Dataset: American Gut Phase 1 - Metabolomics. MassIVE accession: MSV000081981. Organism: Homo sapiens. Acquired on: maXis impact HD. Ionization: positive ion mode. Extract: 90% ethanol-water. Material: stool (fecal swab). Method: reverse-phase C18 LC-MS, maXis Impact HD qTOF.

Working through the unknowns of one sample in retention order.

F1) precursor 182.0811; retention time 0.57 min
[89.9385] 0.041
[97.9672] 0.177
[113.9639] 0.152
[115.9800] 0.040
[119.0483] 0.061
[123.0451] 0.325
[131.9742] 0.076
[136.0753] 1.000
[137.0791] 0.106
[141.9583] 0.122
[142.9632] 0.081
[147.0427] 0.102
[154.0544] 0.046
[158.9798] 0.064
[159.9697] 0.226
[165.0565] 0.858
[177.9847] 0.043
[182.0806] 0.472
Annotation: Composition C9H12NO3+; not identified further. A better scan would help confirm this.

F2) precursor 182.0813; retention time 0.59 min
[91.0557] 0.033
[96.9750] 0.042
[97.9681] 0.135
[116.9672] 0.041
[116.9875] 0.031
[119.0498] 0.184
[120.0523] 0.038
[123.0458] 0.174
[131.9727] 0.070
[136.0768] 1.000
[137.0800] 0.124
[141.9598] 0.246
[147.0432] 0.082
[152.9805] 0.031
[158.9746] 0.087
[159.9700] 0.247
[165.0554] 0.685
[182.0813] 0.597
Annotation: Composition C9H12NO3+; not identified further. A better scan would help confirm this.

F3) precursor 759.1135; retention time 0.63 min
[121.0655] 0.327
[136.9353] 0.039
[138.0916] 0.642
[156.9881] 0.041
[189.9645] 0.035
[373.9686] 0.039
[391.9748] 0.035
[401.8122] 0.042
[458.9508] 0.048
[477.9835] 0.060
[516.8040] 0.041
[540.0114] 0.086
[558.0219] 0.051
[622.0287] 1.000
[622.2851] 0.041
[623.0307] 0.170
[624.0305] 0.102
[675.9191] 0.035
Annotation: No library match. No confident formula. Low-mass fragments fit 138.0916 C8H12NO+, 121.0655 C8H9O+.

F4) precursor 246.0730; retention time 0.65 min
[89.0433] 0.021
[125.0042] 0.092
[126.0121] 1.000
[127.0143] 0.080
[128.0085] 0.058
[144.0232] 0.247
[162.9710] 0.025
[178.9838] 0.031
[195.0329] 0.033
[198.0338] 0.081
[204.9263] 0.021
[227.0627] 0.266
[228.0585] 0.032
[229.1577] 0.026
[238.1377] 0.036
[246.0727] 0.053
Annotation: Reads as iron adduct ion (FeC10H22OS+). (p = 0.53)

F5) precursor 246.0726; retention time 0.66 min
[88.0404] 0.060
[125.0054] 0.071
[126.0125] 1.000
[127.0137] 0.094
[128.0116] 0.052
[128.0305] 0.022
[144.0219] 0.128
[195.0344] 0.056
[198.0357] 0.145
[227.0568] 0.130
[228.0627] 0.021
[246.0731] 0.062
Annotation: Reads as iron adduct ion (FeC10H22OS+). (p = 0.53)

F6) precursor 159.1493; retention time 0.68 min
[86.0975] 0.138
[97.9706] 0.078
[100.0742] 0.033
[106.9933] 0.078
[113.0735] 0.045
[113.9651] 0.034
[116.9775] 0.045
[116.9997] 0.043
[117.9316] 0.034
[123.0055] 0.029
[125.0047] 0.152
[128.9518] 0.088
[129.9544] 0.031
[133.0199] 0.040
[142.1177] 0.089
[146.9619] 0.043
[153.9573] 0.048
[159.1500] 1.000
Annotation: Composition C8H19N2O+; not identified further. A better scan would help confirm this.

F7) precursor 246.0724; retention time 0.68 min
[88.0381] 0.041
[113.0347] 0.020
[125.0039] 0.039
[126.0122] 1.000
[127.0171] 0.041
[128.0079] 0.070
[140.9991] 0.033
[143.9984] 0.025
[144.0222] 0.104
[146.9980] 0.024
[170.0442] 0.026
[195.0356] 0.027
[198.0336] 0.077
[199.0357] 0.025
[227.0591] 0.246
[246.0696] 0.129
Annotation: Reads as iron adduct ion (FeC10H22OS+). (p = 0.53)

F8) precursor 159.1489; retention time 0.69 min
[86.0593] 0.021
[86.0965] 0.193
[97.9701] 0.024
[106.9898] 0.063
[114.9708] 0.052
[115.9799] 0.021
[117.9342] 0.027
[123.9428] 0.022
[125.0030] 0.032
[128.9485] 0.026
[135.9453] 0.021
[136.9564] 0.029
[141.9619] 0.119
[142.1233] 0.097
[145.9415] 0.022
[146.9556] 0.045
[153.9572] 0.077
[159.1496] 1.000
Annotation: Ion C8H19N2O+, likely [M+H]+ of C8H18N2O; structure open.

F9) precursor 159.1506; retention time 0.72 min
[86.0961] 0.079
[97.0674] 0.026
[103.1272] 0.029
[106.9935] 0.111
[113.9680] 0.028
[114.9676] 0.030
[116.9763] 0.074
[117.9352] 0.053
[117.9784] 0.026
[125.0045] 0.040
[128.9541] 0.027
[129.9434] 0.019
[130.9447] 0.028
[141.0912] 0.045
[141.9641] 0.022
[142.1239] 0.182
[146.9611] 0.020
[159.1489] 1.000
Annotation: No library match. No confident formula. Mass differences fit NH3 to 142.1239. Low-mass fragments fit 86.0961 C5H12N+.

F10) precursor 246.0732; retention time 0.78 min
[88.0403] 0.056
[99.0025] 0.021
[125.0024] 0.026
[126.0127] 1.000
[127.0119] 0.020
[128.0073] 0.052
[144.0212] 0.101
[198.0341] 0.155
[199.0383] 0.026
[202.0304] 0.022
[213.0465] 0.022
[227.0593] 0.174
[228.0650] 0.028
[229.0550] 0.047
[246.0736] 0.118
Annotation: Reads as iron adduct ion (FeC10H22OS+). (p = 0.53)

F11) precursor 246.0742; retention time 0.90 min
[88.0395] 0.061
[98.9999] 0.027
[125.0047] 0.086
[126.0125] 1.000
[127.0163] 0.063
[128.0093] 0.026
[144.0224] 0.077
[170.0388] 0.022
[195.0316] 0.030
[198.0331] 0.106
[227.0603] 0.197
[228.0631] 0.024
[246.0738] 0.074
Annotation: Reads as iron adduct ion (FeC10H22OS+). (p = 0.53)

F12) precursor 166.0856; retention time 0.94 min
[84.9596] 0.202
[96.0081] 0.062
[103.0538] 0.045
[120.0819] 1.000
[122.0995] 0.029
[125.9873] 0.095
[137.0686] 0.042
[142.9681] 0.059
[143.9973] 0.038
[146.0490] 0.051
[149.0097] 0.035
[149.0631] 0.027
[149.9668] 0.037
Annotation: Composition C9H12NO2+; not identified further. A better scan would help confirm this.

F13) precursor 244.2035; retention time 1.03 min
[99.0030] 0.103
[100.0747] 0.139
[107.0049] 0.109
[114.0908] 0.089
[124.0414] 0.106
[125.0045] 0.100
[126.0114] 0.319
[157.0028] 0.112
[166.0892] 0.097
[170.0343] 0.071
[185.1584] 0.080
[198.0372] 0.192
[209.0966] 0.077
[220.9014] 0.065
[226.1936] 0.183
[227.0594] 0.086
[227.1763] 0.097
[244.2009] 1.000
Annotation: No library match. No confident formula. Mass differences fit NH3 to 227.1763, H2O to 226.1936.

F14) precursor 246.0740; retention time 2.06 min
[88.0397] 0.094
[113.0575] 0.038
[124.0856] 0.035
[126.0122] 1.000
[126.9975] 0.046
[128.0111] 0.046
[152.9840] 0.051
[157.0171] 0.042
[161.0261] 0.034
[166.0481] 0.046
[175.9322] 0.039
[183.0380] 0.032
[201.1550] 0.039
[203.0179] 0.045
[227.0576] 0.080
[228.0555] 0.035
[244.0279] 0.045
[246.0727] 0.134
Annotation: Tentative composition C11H13NNaO4+. Another ion of the same compound would help confirm this. Much of the strong signal is not assigned to this ion.

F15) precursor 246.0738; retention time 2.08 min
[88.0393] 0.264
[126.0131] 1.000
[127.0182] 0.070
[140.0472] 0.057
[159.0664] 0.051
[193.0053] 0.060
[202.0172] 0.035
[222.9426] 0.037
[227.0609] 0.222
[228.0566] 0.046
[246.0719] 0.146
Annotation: Tentative composition C11H13NNaO4+. Another ion of the same compound would help confirm this.

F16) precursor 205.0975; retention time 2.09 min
[115.0597] 0.058
[115.9809] 0.063
[118.0657] 0.172 <C8H8N+>
[126.0837] 0.047
[132.0843] 0.077
[143.0728] 0.047
[146.0615] 0.281
[146.9350] 0.042
[163.9214] 0.058
[170.0592] 0.140 <C11H8NO+>
[188.0424] 0.044
[188.0712] 1.000 <C11H10NO2+>
[194.0831] 0.053
[205.0984] 0.177 <C11H13N2O2+ (precursor)>
Annotation: Likely Tryptophan, NC(Cc1c[nH]c2ccccc12)C(=O)O (C11H12N2O2, [M+H]+). Class: Indoles and derivatives. A better scan would help confirm this. (p = 0.84).
Candidates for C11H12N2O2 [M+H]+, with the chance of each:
Tryptophan, NC(Cc1c[nH]c2ccccc12)C(=O)O: 0.84
something else: 0.16

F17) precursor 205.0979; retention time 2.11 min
[90.9792] 0.030
[117.0583] 0.028
[117.0755] 0.031
[118.0657] 0.225 <C8H8N+>
[131.0734] 0.024
[132.0814] 0.046 <C9H10N+>
[144.0810] 0.217 <C10H10N+>
[145.9191] 0.050
[146.0612] 0.435
[147.0619] 0.050
[159.0210] 0.034
[159.0894] 0.064
[171.0574] 0.028
[187.9116] 0.042
[188.0706] 1.000 <C11H10NO2+>
[188.2408] 0.028
[189.0729] 0.122
[205.0971] 0.149 <C11H13N2O2+ (precursor)>
Annotation: Likely Tryptophan, NC(Cc1c[nH]c2ccccc12)C(=O)O (C11H12N2O2, [M+H]+). Class: Indoles and derivatives. A better scan would help confirm this. (p = 0.86).
Candidates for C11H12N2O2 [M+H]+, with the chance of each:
Tryptophan, NC(Cc1c[nH]c2ccccc12)C(=O)O: 0.86
something else: 0.14

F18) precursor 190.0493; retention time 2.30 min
[89.0382] 0.038 <C7H5+>
[116.0529] 0.046
[131.0676] 0.051
[139.9826] 0.070
[144.0446] 0.195 <C9H6NO+>
[145.9774] 0.072
[148.9733] 0.055
[155.0683] 0.044
[162.0549] 0.438 <C9H8NO2+>
[163.0316] 0.056
[163.0560] 0.036
[164.0684] 0.061
[166.9793] 0.041
[167.0303] 0.065
[167.9747] 0.125
[172.0385] 0.107 <C10H6NO2+>
[190.0510] 1.000 <C10H8NO3+ (precursor)>
Annotation: Ion C10H8NO3+, likely [M+H]+ of C10H7NO3; structure open. A better scan would help confirm this. (p = 0.92).
Candidates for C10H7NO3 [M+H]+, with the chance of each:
Kynurenic acid, O=C(O)c1cc(=O)c2ccccc2[nH]1: 0.28
8-hydroxy-2-quinolinecarboxylic acid, O=C(O)c1ccc2cccc(O)c2n1: 0.08
something else: 0.64

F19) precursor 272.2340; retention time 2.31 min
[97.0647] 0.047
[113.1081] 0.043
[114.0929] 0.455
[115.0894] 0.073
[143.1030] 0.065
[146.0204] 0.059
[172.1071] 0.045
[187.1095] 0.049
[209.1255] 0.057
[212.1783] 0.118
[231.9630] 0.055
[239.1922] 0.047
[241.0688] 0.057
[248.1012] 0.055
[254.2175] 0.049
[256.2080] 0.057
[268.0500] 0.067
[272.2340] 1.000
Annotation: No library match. No confident formula. Low-mass fragments fit 172.1071 C7H14N3O2+, 113.1081 C6H13N2+.

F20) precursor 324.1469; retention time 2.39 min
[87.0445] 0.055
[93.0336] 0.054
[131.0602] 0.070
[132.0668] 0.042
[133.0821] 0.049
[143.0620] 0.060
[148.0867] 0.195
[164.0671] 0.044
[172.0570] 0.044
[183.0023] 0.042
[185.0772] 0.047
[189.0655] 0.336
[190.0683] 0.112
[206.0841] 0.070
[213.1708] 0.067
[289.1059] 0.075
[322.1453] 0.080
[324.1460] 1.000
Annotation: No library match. No confident formula. Low-mass fragments fit 131.0602 C8H7N2+, 93.0336 C6H5O+, 87.0445 C4H7O2+.

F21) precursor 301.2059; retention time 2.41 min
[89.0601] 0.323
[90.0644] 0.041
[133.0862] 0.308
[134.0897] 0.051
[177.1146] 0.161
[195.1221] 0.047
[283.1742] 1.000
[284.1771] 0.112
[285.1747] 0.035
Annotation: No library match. No confident formula. Low-mass fragments fit 89.0601 C4H9O2+.

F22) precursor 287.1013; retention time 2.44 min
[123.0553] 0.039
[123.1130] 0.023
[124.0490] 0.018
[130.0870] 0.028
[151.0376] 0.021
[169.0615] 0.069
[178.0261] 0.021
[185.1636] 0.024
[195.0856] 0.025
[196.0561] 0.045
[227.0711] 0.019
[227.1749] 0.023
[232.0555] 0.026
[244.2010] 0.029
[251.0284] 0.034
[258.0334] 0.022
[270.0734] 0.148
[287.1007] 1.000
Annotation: [M+Na]+ of C13H16N2O4; a weak lead is Phenylacetylglutamine, NC(=O)CCC(NC(=O)Cc1ccccc1)C(=O)O or something close to it.

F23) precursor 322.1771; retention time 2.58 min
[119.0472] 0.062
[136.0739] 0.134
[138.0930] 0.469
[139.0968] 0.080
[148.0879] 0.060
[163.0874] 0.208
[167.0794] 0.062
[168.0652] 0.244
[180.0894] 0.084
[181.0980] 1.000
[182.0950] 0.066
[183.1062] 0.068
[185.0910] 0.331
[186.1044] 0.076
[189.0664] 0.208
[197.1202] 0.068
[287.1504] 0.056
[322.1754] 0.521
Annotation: Tentative composition C16H24N3O4+. A better scan would help confirm this.

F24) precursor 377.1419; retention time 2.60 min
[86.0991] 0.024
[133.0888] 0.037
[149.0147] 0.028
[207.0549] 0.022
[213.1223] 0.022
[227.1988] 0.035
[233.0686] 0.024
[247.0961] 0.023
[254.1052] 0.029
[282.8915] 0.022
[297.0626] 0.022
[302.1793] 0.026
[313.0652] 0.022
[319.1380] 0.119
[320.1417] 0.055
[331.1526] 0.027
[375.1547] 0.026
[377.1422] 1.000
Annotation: Tentative composition C14H26NaO10+. A better scan would help confirm this.

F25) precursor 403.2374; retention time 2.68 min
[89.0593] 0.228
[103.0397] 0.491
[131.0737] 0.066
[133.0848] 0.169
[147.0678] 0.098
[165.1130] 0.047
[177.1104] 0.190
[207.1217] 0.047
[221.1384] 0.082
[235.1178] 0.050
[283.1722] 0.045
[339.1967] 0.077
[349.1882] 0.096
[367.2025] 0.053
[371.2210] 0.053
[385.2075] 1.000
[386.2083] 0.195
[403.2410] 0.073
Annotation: Reads as magnesium adduct ion (MgC14H36N4O6Na+). (p = 0.73)
